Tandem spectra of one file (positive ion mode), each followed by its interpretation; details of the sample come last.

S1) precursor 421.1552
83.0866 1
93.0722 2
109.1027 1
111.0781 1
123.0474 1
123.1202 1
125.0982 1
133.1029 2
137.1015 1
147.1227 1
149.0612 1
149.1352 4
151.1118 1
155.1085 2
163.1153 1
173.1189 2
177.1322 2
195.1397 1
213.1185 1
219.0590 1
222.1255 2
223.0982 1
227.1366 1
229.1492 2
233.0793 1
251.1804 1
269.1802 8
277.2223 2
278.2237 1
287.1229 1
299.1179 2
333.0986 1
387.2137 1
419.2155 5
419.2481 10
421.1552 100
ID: Small ions: 155.1085 C9H15O2+, 125.0982 C8H13O+, 109.1027 C8H13+, 83.0866 C6H11+. No formula scored well. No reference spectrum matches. Retention time: 269 s.

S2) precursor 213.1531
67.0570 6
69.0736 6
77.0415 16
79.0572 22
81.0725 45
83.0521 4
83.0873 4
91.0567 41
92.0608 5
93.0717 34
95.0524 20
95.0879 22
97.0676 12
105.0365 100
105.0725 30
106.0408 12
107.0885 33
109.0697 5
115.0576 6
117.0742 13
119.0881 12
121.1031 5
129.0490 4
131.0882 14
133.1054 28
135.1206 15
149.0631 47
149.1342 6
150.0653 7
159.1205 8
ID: Small ions: 149.1342 C11H17+. No formula scored well. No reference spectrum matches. Retention time: 281 s.

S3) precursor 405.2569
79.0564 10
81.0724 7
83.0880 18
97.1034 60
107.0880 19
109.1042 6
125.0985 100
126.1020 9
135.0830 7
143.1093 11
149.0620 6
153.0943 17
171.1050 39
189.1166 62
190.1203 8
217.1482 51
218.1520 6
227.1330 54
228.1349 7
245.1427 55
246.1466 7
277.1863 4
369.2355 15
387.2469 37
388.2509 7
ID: Mass differences fit H2O to 387.2469, 2 H2O to 369.2355. No formula scored well. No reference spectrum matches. Retention time: 282 s.

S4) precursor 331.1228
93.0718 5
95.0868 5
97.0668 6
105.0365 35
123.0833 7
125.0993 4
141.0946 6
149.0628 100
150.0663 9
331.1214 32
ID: Small ions: 97.0668 C6H9O+, 95.0868 C7H11+. No formula scored well. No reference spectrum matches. Retention time: 287 s.

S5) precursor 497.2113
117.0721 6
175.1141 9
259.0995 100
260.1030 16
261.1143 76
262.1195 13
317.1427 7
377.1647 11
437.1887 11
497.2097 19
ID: Mass differences fit C2H4O2 to 437.1887. Ranked ion formulas (unconfirmed): C27H33N2O5S+ 0.12. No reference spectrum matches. Retention time: 288 s.

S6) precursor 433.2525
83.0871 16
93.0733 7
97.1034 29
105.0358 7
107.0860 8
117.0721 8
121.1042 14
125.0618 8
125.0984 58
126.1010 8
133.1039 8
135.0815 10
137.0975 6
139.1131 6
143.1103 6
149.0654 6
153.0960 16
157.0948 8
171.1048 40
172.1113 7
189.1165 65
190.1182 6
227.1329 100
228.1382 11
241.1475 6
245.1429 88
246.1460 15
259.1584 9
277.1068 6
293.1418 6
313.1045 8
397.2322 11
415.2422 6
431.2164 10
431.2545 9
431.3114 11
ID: Mass differences fit 2 H2O to 397.2322. Small ions: 125.0618 C7H9O2+, 83.0871 C6H11+. No formula scored well. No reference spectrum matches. Retention time: 291 s.

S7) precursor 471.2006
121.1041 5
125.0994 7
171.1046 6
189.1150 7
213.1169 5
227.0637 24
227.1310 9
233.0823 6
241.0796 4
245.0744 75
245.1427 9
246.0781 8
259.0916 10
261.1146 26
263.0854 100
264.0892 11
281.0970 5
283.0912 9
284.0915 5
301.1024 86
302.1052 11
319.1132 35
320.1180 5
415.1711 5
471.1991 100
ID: Best ion formula, uncertain: C24H32NaO8+. This scan alone may not settle the call. Retention time: 293 s.

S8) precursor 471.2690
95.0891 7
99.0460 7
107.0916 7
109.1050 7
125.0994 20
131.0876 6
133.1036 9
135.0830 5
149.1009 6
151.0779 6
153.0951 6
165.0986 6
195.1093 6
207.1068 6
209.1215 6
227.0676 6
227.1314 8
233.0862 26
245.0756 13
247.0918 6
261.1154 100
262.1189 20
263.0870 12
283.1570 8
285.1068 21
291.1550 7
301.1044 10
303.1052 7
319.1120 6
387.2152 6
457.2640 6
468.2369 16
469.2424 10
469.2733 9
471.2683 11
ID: Best ion formula, uncertain: C26H40NaO6+. This ion alone may not settle the call. Retention time: 296 s.

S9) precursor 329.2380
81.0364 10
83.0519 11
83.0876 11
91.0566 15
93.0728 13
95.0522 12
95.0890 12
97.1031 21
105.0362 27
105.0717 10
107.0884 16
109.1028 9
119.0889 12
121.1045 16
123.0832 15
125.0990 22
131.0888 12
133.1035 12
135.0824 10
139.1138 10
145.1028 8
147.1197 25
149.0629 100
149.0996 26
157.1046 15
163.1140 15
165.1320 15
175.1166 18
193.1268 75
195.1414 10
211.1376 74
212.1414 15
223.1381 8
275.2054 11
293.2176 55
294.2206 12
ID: Mass differences fit 2 H2O to 293.2176, 3 H2O to 275.2054. Small ions: 139.1138 C9H15O+, 109.1028 C8H13+, 97.1031 C7H13+. No formula scored well. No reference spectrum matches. Retention time: 300 s.

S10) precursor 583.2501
107.0911 5
117.0714 5 C9H9+
125.0639 8
125.0985 6
135.0827 6
137.0964 5 C9H13O+
143.0872 18 C11H11+
144.0907 5
149.0613 9 C9H9O2+
153.0937 5
159.1210 16
173.0998 8
201.1318 36
227.1316 13 C13H15N4+
239.1455 5 C17H19O+
261.1156 8
265.1505 6 C9H21N4O5+
267.1584 15
323.2238 5
337.1106 11
338.1212 5 C23H16NO2+
343.1568 19
349.2004 6
388.2158 7
403.1815 30
404.1821 7
409.2339 5
463.2036 52
464.2070 10
523.2254 72 C32H31N2O5+ (CH4N2O lost)
524.2327 27
558.0308 7
580.3683 24
581.2917 11
581.3818 29
583.2492 100 C33H35N4O6+ precursor
ID: Best ion formula, uncertain: C33H35N4O6+. This scan alone may not settle the call. Estimated probability 0.80. Retention time: 305 s.
Structure candidates for C33H34N4O6 [M+H]+, most likely first: C=CC1=C(C)C(=O)NC1=Cc1[nH]c(Cc2[nH]c3c(c2CCC(=O)O)C(C)C2=C(C=C)C(=O)NC2=C3)c(CCC(=O)O)c1C (0.05) | C=Cc1c(C=C2NC(=O)C(CCC(=O)O)=C2C)[nH]c(C=c2[nH]c(=CC3=NC(=O)C(CCC(=O)O)=C3C)c(C)c2C=C)c1C (0.05) | C=CC1=C(C)C(=Cc2[nH]c(C=C3NC(=O)C(CCC(=O)O)=C3C)c(C)c2C=C)N=C1C=C1NC(=O)C(CCC(=O)O)=C1C (0.03) | not listed (0.87)

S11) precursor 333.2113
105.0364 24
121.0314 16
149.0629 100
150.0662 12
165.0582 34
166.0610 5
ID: Ranked ion formulas (unconfirmed): C17H33O4S+ 0.10. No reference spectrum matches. Retention time: 314 s.

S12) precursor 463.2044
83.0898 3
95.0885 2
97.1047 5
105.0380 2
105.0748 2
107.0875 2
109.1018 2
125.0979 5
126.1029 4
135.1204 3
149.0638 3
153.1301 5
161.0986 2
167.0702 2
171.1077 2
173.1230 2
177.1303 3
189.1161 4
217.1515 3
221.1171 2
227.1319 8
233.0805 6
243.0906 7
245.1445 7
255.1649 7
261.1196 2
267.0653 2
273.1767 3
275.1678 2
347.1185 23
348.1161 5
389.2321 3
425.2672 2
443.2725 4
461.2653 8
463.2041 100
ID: Small ions: 125.0979 C8H13O+, 107.0875 C8H11+. No formula scored well. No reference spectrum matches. Retention time: 323 s.

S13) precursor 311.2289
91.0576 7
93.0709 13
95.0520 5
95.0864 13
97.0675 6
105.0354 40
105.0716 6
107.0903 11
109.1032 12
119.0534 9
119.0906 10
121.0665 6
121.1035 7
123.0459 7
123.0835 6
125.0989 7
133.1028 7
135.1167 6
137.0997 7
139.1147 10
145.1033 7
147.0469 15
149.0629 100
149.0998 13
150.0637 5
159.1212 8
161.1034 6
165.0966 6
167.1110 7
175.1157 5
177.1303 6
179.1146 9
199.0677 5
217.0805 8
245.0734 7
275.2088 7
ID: Small ions: 109.1032 C8H13+, 95.0864 C7H11+, 93.0709 C7H9+. No formula scored well. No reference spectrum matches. Retention time: 330 s.

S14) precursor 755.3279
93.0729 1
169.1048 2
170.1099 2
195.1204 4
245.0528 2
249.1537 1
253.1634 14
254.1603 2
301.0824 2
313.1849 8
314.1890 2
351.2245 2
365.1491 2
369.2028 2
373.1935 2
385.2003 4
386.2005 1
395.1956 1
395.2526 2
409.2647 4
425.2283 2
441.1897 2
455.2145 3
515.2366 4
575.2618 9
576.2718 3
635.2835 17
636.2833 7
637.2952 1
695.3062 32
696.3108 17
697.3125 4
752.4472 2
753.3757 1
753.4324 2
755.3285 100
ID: Mass differences fit C2H4O2 to 695.3062, C6H12O6 to 575.2618. No formula scored well. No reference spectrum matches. Retention time: 332 s.

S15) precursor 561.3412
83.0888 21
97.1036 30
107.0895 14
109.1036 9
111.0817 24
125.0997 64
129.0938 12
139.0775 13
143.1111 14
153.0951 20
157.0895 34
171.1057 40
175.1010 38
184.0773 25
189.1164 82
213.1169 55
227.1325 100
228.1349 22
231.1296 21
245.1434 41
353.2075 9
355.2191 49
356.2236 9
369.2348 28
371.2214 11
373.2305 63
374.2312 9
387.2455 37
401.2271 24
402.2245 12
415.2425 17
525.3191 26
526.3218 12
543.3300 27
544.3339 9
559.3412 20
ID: Mass differences fit H2O to 543.3300, 2 H2O to 525.3191. No formula scored well. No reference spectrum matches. Retention time: 333 s.

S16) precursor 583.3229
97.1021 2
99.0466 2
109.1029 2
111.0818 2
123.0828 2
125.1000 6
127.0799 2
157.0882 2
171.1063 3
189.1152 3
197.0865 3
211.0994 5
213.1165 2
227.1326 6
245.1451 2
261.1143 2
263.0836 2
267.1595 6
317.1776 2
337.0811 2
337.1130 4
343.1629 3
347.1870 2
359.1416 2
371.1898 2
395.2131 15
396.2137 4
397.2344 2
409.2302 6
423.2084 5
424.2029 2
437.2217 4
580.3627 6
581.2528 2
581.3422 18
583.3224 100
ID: Small ions: 109.1029 C8H13+, 97.1021 C7H13+. No formula scored well. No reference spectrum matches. Retention time: 333 s.

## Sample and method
Organism or sample type: Homo sapiens
Acquired on: maXis
Study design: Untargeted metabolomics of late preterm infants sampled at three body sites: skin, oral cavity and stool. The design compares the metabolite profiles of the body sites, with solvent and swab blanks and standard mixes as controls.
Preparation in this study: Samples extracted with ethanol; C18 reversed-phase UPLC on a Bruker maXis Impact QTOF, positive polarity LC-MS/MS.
Clinical group: healthy late preterm infant
Method: C18 RP-UPLC maXis Impact positive mode
Material: oral cavity swab
